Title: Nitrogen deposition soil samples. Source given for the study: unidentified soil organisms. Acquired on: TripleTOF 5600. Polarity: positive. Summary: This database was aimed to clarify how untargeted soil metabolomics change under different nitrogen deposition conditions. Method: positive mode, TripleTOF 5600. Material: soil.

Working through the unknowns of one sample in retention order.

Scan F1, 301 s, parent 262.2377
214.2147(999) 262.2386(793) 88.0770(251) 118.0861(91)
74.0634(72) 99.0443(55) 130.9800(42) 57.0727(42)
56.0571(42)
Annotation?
Composition C14H32NO3+; not identified further. This scan alone may not settle the call.

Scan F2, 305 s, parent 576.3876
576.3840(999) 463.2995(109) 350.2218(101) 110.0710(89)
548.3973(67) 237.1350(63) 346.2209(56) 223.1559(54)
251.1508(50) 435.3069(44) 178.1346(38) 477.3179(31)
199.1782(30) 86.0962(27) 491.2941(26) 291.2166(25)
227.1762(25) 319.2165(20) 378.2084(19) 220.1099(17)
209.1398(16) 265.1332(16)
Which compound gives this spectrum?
C29H50N7O5+; most likely C29H49N7O5 as [M+H]+. No structure assigned. Class: Carboxylic acids and derivatives. (p = 0.85).
Peak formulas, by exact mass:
576.3840 = C29H50N7O5+ precursor
548.3973 = C28H50N7O4+ loss of CO
491.2941 = C24H39N6O5+ loss of C5H11N
477.3179 = C24H41N6O4+ loss of C5H9NO
463.2995 = C23H39N6O4+
350.2218 = C17H28N5O3+
319.2165 = C17H27N4O2+
265.1332 = C17H17N2O+
251.1508 = C12H19N4O2+
237.1350 = C11H17N4O2+
227.1762 = C12H23N2O2+
178.1346 = C10H16N3+
110.0710 = C5H8N3+
86.0962 = C5H12N+

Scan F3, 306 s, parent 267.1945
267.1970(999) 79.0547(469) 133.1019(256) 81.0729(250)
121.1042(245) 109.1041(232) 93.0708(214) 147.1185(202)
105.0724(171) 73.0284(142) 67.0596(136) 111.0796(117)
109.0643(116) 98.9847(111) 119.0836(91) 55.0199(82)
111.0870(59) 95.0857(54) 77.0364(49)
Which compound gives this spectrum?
Composition C16H27O3+; not identified further. This scan alone may not settle the call. (p = 0.95).
Peak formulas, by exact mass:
267.1970 = C16H27O3+ precursor
147.1185 = C11H15+
133.1019 = C10H13+
111.0796 = C7H11O+
109.0643 = C7H9O+
95.0857 = C7H11+
93.0708 = C7H9+
79.0547 = C6H7+
73.0284 = C3H5O2+

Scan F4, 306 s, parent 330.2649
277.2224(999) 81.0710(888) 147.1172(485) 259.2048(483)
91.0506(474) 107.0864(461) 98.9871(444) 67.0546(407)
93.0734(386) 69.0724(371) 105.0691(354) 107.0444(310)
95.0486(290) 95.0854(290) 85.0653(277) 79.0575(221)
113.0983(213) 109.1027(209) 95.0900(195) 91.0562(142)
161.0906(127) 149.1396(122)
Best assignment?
Composition C18H36NO4+; not identified further. (p = 0.90).
Peak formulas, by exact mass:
259.2048 = C18H27O+ loss of H9NO3
147.1172 = C11H15+
109.1027 = C8H13+
107.0864 = C8H11+
105.0691 = C8H9+
95.0854 = C7H11+
95.0486 = C6H7O+
85.0653 = C5H9O+
81.0710 = C6H9+
67.0546 = C5H7+

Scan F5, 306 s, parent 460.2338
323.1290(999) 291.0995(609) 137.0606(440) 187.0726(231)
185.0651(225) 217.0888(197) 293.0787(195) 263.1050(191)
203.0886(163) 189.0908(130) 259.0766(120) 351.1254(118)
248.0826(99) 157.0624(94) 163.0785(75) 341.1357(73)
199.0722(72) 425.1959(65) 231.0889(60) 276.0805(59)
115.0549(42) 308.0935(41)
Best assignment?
C25H34NO7+; most likely C25H30O7 as [M+NH4]+. No structure assigned. Much of the strong signal is not assigned to this ion.

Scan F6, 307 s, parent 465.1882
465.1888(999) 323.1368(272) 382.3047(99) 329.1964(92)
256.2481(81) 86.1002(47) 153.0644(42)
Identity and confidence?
Composition C25H30NaO7+; not identified further. Another ion of the same compound would help confirm this.

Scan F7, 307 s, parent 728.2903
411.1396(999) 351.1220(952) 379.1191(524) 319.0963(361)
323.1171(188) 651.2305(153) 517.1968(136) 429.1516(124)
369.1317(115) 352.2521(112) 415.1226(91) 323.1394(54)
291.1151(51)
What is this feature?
Candidate ion formulas, none certain: C37H46NO14+ (score 0.10, explains 100%).

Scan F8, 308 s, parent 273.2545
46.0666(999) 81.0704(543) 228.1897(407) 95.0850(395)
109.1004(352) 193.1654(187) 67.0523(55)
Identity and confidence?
Low-mass fragments fit 81.0704 C6H9+, 46.0666 C2H8N+.

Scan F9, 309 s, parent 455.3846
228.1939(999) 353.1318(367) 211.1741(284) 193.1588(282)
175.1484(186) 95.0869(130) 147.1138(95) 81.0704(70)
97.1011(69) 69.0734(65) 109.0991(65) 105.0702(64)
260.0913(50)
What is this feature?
The ion at 228.1939 would be the monomer if this is a proton-bound dimer. Low-mass fragments fit 105.0702 C8H9+, 97.1011 C7H13+, 95.0869 C7H11+, 81.0704 C6H9+.

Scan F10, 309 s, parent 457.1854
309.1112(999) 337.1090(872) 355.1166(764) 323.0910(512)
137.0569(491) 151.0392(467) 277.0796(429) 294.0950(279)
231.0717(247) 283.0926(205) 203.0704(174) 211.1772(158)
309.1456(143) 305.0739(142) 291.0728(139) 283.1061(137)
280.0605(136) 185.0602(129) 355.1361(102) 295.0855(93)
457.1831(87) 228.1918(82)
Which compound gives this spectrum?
No annotation.

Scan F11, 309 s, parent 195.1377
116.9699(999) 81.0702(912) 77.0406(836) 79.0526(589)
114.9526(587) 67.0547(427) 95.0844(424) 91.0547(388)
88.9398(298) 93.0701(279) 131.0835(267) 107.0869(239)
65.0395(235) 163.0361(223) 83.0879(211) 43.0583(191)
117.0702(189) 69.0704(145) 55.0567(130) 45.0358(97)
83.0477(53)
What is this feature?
C12H19O2+; most likely C12H18O2 as [M+H]+. No structure assigned. Much of the strong signal is not assigned to this ion.

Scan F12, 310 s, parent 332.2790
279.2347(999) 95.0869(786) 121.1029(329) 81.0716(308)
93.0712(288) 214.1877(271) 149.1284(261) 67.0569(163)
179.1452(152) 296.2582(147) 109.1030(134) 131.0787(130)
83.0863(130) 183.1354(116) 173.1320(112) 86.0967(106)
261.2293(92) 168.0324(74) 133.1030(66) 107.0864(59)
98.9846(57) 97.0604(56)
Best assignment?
Best ion formula, uncertain: C18H38NO4+. (p = 0.86).
Peak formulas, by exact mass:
296.2582 = C18H34NO2+ loss of 2 H2O
279.2347 = C18H31O2+ loss of 2 H2O + NH3
179.1452 = C12H19O+
173.1320 = C13H17+
133.1030 = C10H13+
121.1029 = C9H13+
107.0864 = C8H11+
95.0869 = C7H11+
93.0712 = C7H9+
83.0863 = C6H11+

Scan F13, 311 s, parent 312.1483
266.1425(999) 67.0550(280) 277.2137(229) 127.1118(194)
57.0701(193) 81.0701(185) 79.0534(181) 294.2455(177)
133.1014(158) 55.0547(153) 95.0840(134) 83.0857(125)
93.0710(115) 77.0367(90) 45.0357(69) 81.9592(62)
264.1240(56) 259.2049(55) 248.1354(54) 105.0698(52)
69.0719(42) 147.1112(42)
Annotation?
Precursor loses CH2O2 to 266.1425. Low-mass fragments fit 93.0710 C7H9+, 83.0857 C6H11+, 81.0701 C6H9+, 67.0550 C5H7+, 57.0701 C4H9+, 55.0547 C4H7+.

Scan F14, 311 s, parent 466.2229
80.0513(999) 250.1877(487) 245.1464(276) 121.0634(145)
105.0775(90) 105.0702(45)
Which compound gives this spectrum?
Best ion formula, uncertain: C27H32NO6+. Another ion of the same compound would help confirm this. Much of the strong signal is not assigned to this ion.

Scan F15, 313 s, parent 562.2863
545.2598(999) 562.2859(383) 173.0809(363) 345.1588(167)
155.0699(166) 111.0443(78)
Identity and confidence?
Best ion formula, uncertain: C26H44NO12+. (p = 0.69).
Peak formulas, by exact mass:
562.2859 = C26H44NO12+ precursor
545.2598 = C26H41O12+ loss of NH3
173.0809 = C8H13O4+
155.0699 = C8H11O3+
111.0443 = C6H7O2+
